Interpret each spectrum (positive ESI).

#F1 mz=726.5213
- DOMINANT: 537.489 [C34H65O4+], 195.004
- INTERMEDIATE: 355.283 [C21H39O4+], 538.490, 551.503 [C35H67O4+], 553.483 [C34H65O5+], 313.273 [C19H37O3+], 299.253, 297.240, 239.234, 109.106, 539.495, 95.093, 123.119
- MINOR: 552.504, 314.283, 535.480, 135.117 [C10H15+], 356.283 [C20H38NO4+], 107.084 [C8H11+], 554.476 [C33H64NO5+], 149.134 [C11H17+]
Annotation?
Best ion formula, uncertain: C37H77NO10P+. Another ion of the same compound would help confirm this. Confidence 0.52. Elutes at 528 s.

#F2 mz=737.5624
- DOMINANT: 380.276 [C20H39NNaO4+]
- INTERMEDIATE: 381.278, 198.973, 565.515, 382.287
- MINOR: 142.045, 195.012 [C3H8NaO8+], 340.313, 176.986, 231.156, 345.003, 105.074, 483.204, 605.083, 415.930, 142.937, 437.219, 151.111 [C8H16NaO+], 369.961, 690.421, 734.516
What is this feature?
Best ion formula, uncertain: C40H78N2NaO8+. Another ion of the same compound would help confirm this. Confidence 0.81. Elutes at 408 s.

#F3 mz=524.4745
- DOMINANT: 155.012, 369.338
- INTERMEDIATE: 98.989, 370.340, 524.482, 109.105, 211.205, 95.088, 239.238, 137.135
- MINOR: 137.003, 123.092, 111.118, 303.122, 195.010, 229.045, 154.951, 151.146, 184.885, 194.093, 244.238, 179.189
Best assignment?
Fragments with one fitting formula: 123.092 C7H11N2+, 111.118 C8H15+. Elutes at 447 s.

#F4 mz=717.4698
- DOMINANT: 195.003 [C3H9NaO6P+]
- INTERMEDIATE: 523.460, 164.012
- MINOR: 717.472 [precursor], 545.447, 196.004, 715.514, 578.463, 351.167, 363.211, 560.479, 109.106, 620.370, 285.238, 197.073, 573.490, 574.455, 237.112
Which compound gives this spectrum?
Best ion formula, uncertain: C36H71NaO10P+. Class: Glycerophospholipids. Confidence 0.58. Elutes at 629 s.

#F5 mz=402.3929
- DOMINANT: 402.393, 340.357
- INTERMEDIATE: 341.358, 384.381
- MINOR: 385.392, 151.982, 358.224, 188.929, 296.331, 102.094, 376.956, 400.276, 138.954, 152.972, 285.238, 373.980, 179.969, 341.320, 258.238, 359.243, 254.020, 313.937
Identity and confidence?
Formula candidates: C24H52NO3+ (26% of fragment height). Elutes at 406 s.

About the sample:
Organism or sample type: Bacillus subtilis
Acquired on: maXis
Sample metadata: genotype: morphotype T; strain: EA-CB0015
Dataset: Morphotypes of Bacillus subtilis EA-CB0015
